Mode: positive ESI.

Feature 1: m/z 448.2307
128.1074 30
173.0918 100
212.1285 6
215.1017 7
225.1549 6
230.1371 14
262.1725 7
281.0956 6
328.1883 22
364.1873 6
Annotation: Small ions: 173.0918 C7H13N2O3+, 128.1074 C7H14NO+. No confident formula. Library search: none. It comes off at 2.2 min.

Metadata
Organism or sample type: Pseudomonas aeruginosa
Instrument: impact
Setting: static 24-well plate, 37 C
Strain: PAO1
Medium: SCFM2 artificial sputum medium
Time: 72 h
Porcine gastric mucin % w/v: 0.5
Data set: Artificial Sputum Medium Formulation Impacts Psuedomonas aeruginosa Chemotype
Tags: artificial sputum medium, ASM, Biofilm
